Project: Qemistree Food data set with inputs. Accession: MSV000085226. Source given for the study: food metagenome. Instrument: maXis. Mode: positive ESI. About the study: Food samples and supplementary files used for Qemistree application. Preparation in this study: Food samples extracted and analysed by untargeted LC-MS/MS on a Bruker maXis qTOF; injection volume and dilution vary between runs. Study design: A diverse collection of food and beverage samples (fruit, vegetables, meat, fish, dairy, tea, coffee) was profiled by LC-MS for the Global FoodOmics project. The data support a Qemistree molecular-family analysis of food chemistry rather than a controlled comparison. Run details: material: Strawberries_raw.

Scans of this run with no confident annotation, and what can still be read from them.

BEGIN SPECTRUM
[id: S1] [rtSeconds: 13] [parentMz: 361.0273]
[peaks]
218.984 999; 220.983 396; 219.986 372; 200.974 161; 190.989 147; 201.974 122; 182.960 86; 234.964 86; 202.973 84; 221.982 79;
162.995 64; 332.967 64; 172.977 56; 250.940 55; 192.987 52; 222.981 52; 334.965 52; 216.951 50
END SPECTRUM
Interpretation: Reads as inorganic or metal-containing ion. Estimated probability 0.80.

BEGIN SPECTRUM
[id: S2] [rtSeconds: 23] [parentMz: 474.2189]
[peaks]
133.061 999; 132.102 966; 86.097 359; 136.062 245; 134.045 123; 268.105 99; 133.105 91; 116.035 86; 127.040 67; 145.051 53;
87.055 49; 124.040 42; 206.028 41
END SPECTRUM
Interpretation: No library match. Formula: undetermined. Low-mass fragments fit 127.040 C6H7O3+, 116.035 C4H6NO3+, 86.097 C5H12N+.

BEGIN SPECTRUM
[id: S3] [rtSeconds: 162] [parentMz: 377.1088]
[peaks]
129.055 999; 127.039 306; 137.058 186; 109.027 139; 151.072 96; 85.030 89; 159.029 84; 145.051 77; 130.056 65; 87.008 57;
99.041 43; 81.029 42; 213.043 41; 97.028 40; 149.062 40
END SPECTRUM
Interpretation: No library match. Formula: undetermined. Low-mass fragments fit 145.051 C7H5N4+, 87.008 C3H3O3+.

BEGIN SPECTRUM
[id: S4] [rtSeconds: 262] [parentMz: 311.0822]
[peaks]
156.077 999 C6H10N3O2+ (*Nc1cc(OC)nc(OC)n1); 156.012 394 C6H6NO2S+ (*S(=O)(=O)c1ccc(N)cc1); 108.045 321 C6H6NO+; 311.082 231 C12H15N4O4S+ (precursor); 92.050 170 C6H6N+ (*c1ccc(N)cc1); 245.104 107 C12H13N4O2+ loss of H2O2S; 154.061 105 C6H8N3O2+ (*Nc1cc(OC)nc(OC)n1); 218.023 102 C6H8N3O4S+ (*S(=O)(=O)Nc1cc(OC)nc(OC)n1); 157.080 69; 173.058 66;
155.070 64; 131.049 52 C9H7O+; 141.054 42
END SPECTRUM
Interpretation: [M+H]+ of C12H14N4O4S, probably Sulfadimethoxine, COc1cc(NS(=O)(=O)c2ccc(N)cc2)nc(OC)n1. Class: Benzene and substituted derivatives. Estimated probability 0.79.
Structure candidates for C12H14N4O4S [M+H]+, most likely first: Sulfadimethoxine, COc1cc(NS(=O)(=O)c2ccc(N)cc2)nc(OC)n1 (79%); sulphamoprine, COc1cc(OC)nc(NS(=O)(=O)c2ccc(N)cc2)n1 (9%); Sulfadoxine, COc1ncnc(NS(=O)(=O)c2ccc(N)cc2)c1OC (5%); not listed (7%)

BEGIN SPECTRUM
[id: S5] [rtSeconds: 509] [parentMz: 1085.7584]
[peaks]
1085.758 999 C54H110NaO19+ (precursor); 117.092 21 C6H13O2+; 175.135 6
END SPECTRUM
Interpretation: C54H110NaO19+; most likely C54H110O19 as [M+Na]+. No structure assigned. This ion alone may not settle the call. Estimated probability 0.75.

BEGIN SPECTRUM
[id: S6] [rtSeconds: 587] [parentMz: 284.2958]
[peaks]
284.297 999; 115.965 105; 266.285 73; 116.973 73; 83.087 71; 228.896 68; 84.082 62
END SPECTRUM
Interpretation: Tentative composition C18H38NO+.

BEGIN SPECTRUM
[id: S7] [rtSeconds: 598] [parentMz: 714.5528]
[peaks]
262.254 999 C18H32N+; 516.480 203 C34H62NO2+; 263.258 202; 534.490 163 C34H64NO3+; 280.265 140 C18H34NO+; 250.254 118 C17H32N+; 517.483 86; 535.493 65; 696.544 58 C40H74NO8+ loss of H2O; 504.479 57 C33H62NO2+;
272.259 56 C16H34NO2+; 518.494 50 C34H64NO2+
END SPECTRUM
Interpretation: Tentatively the lipid HexCer 34:2;O3 (C40H75NO9, [M+H]+). Estimated probability 0.53.

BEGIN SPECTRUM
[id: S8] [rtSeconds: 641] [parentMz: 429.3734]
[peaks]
165.092 999 C10H13O2+; 205.125 277; 163.112 263 C11H15O+; 191.106 219; 177.093 188; 429.373 170 C29H49O2+ (precursor); 219.135 145; 166.094 123; 233.151 103; 137.095 90;
167.071 90; 175.113 75 C12H15O+; 151.077 72 C9H11O2+; 149.094 71; 303.231 54; 289.219 53; 178.099 50; 427.305 50
END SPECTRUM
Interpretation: Tentative composition C29H49O2+. The call may need more than this one scan. Estimated probability 0.59.
Structure candidates for C29H48O2 [M+H]+, most likely first: CCC(CCC(C)C1CCC2C3C(=O)C=C4CC(O)CCC4(C)C3CCC12C)C(C)C (19%); Stigmastane-3,6-dione, CCC(CCC(C)C1CCC2C3CC(=O)C4CC(=O)CCC4(C)C3CCC12C)C(C)C (3%); CCC(CCC(C)C1CCC2C3C(C=O)=C4CC(O)CCC4(C)C3CCC12C)C(C)C (3%); not listed (75%)
